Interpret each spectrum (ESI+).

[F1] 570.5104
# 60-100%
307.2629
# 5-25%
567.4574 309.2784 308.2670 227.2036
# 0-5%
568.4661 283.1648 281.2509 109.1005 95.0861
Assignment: Tentative formulas, best first: C34H68NO5+, score 0.36. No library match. Observed at 645 s.

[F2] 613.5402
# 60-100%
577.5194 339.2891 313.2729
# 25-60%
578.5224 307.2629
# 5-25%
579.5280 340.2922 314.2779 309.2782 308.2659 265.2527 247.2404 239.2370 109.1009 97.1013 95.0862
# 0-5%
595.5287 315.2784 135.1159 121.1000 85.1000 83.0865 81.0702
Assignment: [M+H]+ of C37H72O6; a weak lead is CCCCCCCCCCCCCCCC(=O)OC(CCCCCCCCCCC)CCCCCC(=O)OCC(O)CO or something close to it. Estimated probability 0.52. Observed at 649 s.
Peak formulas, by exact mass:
  81.0702 C6H9+
  83.0865 C6H11+
  95.0862 C7H11+
  97.1013 C7H13+
  109.1009 C8H13+
  121.1000 C9H13+
  135.1159 C10H15+
  239.2370 C16H31O+
  247.2404 C18H31+
  265.2527 C18H33O+
  307.2629 C20H35O2+
  309.2782 C20H37O2+
  313.2729 C19H37O3+
  339.2891 C21H39O3+
  577.5194 C37H69O4+
  595.5287 C37H71O5+

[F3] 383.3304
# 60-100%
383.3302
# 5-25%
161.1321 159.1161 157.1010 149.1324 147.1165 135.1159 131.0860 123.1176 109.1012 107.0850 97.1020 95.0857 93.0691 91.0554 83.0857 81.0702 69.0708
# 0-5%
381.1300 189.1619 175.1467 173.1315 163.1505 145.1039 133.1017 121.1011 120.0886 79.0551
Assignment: Best ion formula, uncertain: C27H43O+. A better scan would help confirm this. Estimated probability 0.80. Observed at 645 s.
Peak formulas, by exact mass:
  69.0708 C5H9+
  79.0551 C6H7+
  81.0702 C6H9+
  83.0857 C6H11+
  91.0554 C7H7+
  93.0691 C7H9+
  95.0857 C7H11+
  97.1020 C7H13+
  107.0850 C8H11+
  109.1012 C8H13+
  121.1011 C9H13+
  123.1176 C9H15+
  131.0860 C10H11+
  133.1017 C10H13+
  135.1159 C10H15+
  147.1165 C11H15+
  149.1324 C11H17+
  157.1010 C12H13+
  159.1161 C12H15+
  161.1321 C12H17+
  173.1315 C13H17+
  175.1467 C13H19+
  189.1619 C14H21+
  383.3302 C27H43O+ precursor

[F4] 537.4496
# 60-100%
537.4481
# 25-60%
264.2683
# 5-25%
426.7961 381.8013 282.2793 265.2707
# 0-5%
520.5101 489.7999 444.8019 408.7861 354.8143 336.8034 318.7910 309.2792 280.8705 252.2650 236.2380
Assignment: Best ion formula, uncertain: C31H62NaO5+. This ion alone may not settle the call. Observed at 649 s.

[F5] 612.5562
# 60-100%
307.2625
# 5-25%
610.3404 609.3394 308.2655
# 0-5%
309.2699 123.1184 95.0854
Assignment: Ion C37H74NO5+, likely [M+NH4]+ of C37H70O5; structure open. Class: Fatty Acyls. Estimated probability 0.84. Observed at 708 s.
Peak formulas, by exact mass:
  307.2625 C20H35O2+
Ranked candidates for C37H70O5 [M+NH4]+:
  CCCCCC=CCC=CCCCCCCCC(=O)OCCOCCOCCOCCCCCCCCCCCCC (in silico) (0.18)
  not listed (0.82)

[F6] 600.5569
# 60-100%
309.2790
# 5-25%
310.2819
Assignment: Best ion formula, uncertain: C36H74NO5+. Estimated probability 0.73. Observed at 728 s.
Peak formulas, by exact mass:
  309.2790 C20H37O2+

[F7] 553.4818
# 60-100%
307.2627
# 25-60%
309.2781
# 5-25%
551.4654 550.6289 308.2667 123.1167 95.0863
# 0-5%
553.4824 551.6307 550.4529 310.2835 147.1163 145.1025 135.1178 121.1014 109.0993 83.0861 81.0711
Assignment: Tentative formulas, best first: C34H65O5+, score 0.65. Top candidate: [M+H]+ of C34H64O5. Assuming C34H65O5+: main product ions: 309.2781 C20H37O2+, 307.2627 C20H35O2+, 123.1167 C9H15+, 109.0993 C8H13+, 95.0863 C7H11+. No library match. Observed at 644 s.

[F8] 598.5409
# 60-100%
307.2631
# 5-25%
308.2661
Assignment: Ion C36H72NO5+, likely [M+NH4]+ of C36H68O5; structure open. Estimated probability 0.84. Observed at 687 s.
Peak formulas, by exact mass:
  307.2631 C20H35O2+
Ranked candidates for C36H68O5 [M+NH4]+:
  CCCCCC=CCC=CCCCCCCCC(=O)OCCOCCOCCOCCCCCCCCCCCC (in silico) (0.14)
  not listed (0.86)

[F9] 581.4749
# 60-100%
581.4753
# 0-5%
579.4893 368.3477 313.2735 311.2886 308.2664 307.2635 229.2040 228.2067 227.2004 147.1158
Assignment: Best ion formula, uncertain: C35H65O6+. Estimated probability 0.66. Observed at 656 s.
Peak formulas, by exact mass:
  147.1158 C11H15+
  227.2004 C14H27O2+
  307.2635 C20H35O2+
  313.2735 C19H37O3+
  581.4753 C35H65O6+ precursor
Ranked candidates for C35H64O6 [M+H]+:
  CCCCCC=CCC=CCCCCCCCC(=O)OCCOCCOCCOCCC(=O)CCCCCCCC (0.11)
  not listed (0.89)

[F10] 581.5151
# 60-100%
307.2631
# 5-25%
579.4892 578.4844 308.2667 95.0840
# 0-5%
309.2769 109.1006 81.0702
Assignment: Best ion formula, uncertain: C36H69O5+. This ion alone may not settle the call. Estimated probability 0.74. Observed at 688 s.
Peak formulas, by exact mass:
  81.0702 C6H9+
  95.0840 C7H11+
  307.2631 C20H35O2+
  309.2769 C20H37O2+

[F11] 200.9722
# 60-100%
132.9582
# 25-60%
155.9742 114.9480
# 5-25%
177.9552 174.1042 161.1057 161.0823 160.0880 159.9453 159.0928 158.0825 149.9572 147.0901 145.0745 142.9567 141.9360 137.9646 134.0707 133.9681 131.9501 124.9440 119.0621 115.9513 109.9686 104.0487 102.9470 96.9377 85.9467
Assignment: Likely inorganic or metal-containing ion. Estimated probability 0.80. Observed at 728 s.

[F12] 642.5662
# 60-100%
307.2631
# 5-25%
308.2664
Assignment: Best ion formula, uncertain: C38H76NO6+. Estimated probability 0.73. Observed at 680 s.
Peak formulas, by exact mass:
  307.2631 C20H35O2+
Ranked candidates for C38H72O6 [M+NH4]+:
  CCCCCC=CCC=CCCCCCCCC(=O)OCCOCCOCCOCCOCCCCCCCCCCCC (in silico) (0.10)
  not listed (0.90)

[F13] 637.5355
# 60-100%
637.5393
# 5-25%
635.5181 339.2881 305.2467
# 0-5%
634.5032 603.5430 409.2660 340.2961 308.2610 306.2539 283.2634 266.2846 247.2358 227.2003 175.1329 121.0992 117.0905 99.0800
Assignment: Best ion formula, uncertain: C39H73O6+. Estimated probability 0.56. Observed at 657 s.
Peak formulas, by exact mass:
  99.0800 C6H11O+
  117.0905 C6H13O2+
  121.0992 C9H13+
  175.1329 C9H19O3+
  227.2003 C14H27O2+
  283.2634 C18H35O2+
  305.2467 C20H33O2+
  339.2881 C21H39O3+
  637.5393 C39H73O6+ precursor
Ranked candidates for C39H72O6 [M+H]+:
  CCCCCCCCC1OC1CCCCCCCC(=O)OCC(C)OC(=O)CCCCCCCC1OC1CCCCCCCC (0.13)
  CCCCCCC(O)CC=CCCCCCCCC(=O)OCCCOC(=O)CCCCCCCC=CCC(O)CCCCCC (0.07)
  CCCCCCC(O)CC=CCCCCCCCC(=O)OCC(C)OC(=O)CCCCCCCC=CCC(O)CCCCCC (0.06)
  not listed (0.74)

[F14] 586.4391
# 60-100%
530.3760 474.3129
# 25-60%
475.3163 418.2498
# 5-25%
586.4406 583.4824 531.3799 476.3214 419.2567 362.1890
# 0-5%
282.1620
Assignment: Ion C36H61NO3P+, likely [M+H]+ of C36H60NO3P; structure open. Class: Benzene and substituted derivatives. Estimated probability 0.82. Observed at 646 s.
Peak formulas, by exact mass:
  362.1890 C20H29NO3P+
  418.2498 C24H37NO3P+
  474.3129 C28H45NO3P+
  530.3760 C32H53NO3P+
  586.4406 C36H61NO3P+ precursor
Ranked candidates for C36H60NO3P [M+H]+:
  CCCCN(CCCC)P(=O)(Oc1ccc(C(C)(C)C)cc1C(C)(C)C)Oc1ccc(C(C)(C)C)cc1C(C)(C)C (in silico) (0.11)
  CC(C)(C)c1cc(C(C)(C)C)c(OP(N)(=O)Oc2c(C(C)(C)C)cc(C(C)(C)C)cc2C(C)(C)C)c(C(C)(C)C)c1 (in silico) (0.03)
  not listed (0.86)

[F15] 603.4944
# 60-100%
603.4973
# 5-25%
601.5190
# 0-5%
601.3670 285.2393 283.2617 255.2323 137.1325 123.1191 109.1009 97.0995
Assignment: Best ion formula, uncertain: C36H68NaO5+. This ion alone may not settle the call. Estimated probability 0.76. Observed at 694 s.
Peak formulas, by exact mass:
  97.0995 C7H13+
  109.1009 C8H13+
  137.1325 C10H17+
  255.2323 C16H31O2+
  283.2617 C18H35O2+
  285.2393 C17H33O3+
  603.4973 C36H68NaO5+ precursor

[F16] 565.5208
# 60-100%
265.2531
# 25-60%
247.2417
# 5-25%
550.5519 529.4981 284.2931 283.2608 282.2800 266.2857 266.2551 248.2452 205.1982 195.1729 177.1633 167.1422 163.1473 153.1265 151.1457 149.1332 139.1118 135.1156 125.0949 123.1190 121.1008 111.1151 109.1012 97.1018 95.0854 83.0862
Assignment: The ion is C36H69O4+. Class: Fatty Acyls. A better scan would help confirm this. Estimated probability 0.96. Observed at 716 s.
Peak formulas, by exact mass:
  83.0862 C6H11+
  95.0854 C7H11+
  97.1018 C7H13+
  109.1012 C8H13+
  111.1151 C8H15+
  121.1008 C9H13+
  125.0949 C8H13O+
  135.1156 C10H15+
  139.1118 C9H15O+
  149.1332 C11H17+
  151.1457 C11H19+
  153.1265 C10H17O+
  163.1473 C12H19+
  167.1422 C11H19O+
  177.1633 C13H21+
  195.1729 C13H23O+
  247.2417 C18H31+
  265.2531 C18H33O+
  283.2608 C18H35O2+
  529.4981 C36H65O2+

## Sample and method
Organism: Homo sapiens
Instrument: maXis
Preparation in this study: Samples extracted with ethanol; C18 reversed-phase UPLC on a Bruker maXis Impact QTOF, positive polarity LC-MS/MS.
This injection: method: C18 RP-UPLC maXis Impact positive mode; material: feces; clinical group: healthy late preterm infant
